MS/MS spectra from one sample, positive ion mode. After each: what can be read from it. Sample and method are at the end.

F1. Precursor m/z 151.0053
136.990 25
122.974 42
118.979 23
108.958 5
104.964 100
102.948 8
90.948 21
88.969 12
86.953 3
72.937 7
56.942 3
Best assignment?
Reads as inorganic or metal-containing ion. Confidence 0.80. tR 1584 s.

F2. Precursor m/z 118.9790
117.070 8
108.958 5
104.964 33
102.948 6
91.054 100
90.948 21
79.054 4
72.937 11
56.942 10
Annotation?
Losses from the precursor: C2H4 to 90.948, C2H6O to 72.937. tR 1587 s.

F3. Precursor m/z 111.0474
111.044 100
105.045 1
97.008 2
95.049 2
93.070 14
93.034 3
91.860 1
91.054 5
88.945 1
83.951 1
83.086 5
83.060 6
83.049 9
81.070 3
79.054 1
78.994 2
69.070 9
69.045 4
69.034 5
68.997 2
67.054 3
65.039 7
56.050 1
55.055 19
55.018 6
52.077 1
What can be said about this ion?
Not annotated. tR 1586 s.

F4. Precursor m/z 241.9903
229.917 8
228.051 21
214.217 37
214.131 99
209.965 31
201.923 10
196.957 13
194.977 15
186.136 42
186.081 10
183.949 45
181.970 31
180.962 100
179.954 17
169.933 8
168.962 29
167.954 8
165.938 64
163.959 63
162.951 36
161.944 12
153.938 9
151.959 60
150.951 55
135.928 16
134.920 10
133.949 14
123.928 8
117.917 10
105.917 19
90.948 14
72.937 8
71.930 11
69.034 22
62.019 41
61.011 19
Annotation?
Reads as inorganic or metal-containing ion. Confidence 0.80. tR 1587 s.

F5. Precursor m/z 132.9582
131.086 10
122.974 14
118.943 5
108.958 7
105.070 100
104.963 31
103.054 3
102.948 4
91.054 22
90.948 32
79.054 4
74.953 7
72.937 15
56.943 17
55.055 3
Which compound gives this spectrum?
Reads as inorganic or metal-containing ion. Confidence 0.80. tR 1587 s.

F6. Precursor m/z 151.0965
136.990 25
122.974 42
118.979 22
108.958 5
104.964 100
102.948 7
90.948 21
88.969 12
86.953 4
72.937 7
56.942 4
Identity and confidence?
Ion C6H15O4+, likely [M+H]+ of C6H14O4; structure open. Much of the strong signal is not assigned to this ion. tR 1589 s.

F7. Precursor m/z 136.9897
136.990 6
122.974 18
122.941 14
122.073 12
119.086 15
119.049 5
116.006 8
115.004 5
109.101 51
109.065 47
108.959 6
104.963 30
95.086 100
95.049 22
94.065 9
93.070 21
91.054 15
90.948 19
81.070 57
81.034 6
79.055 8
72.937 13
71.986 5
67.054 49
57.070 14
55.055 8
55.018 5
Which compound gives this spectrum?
Reads as iron adduct ion (FeC2H9O3+). This scan alone may not settle the call. Confidence 0.95. tR 1591 s.

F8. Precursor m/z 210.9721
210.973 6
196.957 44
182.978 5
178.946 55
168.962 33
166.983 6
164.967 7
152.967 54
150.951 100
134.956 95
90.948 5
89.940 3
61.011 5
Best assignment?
Reads as inorganic or metal-containing ion. Confidence 0.80. tR 1586 s.

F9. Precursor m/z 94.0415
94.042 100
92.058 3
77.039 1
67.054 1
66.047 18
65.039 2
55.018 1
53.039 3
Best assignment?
Losses from the precursor: CO to 66.047. Fragments with one fitting formula: 77.039 C6H5+, 65.039 C5H5+, 53.039 C4H5+. tR 1587 s.

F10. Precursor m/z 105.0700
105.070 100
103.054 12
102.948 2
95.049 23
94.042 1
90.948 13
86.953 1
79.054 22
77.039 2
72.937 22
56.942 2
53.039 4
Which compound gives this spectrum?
Composition C8H9+; not identified further. This scan alone may not settle the call. tR 1582 s.

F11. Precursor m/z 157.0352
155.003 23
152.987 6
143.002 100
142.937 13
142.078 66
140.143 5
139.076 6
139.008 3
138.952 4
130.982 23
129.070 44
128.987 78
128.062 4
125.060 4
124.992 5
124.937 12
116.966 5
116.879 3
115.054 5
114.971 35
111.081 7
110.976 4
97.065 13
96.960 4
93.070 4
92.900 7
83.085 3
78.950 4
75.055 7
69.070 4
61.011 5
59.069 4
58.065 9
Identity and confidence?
Best ion formula, uncertain: C4H13O2S2+. This ion alone may not settle the call. tR 1593 s.

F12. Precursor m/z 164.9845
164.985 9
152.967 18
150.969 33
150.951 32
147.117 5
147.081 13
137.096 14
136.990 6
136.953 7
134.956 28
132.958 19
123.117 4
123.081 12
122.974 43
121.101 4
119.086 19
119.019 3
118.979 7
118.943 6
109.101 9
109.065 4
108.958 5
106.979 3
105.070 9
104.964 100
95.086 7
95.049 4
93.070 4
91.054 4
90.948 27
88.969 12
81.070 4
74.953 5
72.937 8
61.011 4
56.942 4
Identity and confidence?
Reads as inorganic or metal-containing ion. Confidence 0.80. tR 1593 s.

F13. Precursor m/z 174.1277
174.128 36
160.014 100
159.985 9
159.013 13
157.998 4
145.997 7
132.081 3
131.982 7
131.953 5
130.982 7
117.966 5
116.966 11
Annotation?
Best ion formula, uncertain: C12H16N+. This ion alone may not settle the call. Much of the strong signal is not assigned to this ion. tR 1594 s.

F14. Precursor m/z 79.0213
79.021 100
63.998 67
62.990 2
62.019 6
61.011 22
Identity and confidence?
Losses from the precursor: H2O to 61.011. Best structure, with high confidence: Dimethyl sulfoxide, C[S+](C)[O-] (C2H6OS, [M+H]+). Confidence 0.90. tR 1592 s.
Chance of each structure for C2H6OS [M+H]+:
Dimethyl sulfoxide, C[S+](C)[O-]: 0.90
not listed: 0.10

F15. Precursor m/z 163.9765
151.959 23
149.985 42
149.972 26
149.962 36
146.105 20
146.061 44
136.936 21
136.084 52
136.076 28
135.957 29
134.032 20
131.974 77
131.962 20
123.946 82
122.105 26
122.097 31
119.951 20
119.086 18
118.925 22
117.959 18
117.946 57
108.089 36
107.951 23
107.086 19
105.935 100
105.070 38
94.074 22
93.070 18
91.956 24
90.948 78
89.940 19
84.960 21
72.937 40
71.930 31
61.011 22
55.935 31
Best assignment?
Reads as inorganic or metal-containing ion. Confidence 0.80. tR 1582 s.

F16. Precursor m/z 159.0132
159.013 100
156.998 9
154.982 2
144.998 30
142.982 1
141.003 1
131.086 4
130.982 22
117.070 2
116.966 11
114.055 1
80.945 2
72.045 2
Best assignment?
Losses from the precursor: C2H4 to 130.982, C3H6 to 116.966. tR 1587 s.

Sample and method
Instrument: Q Exactive HF
Study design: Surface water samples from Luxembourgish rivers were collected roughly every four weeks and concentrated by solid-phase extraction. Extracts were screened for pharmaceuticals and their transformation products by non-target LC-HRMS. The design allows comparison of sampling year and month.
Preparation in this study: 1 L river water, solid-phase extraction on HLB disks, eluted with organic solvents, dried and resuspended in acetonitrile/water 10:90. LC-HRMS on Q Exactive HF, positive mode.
Setting: river, Luxembourg monitoring
Extract: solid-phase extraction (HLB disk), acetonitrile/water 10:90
Material: river surface water
Method: LC-HRMS Q Exactive HF, positive mode
Title: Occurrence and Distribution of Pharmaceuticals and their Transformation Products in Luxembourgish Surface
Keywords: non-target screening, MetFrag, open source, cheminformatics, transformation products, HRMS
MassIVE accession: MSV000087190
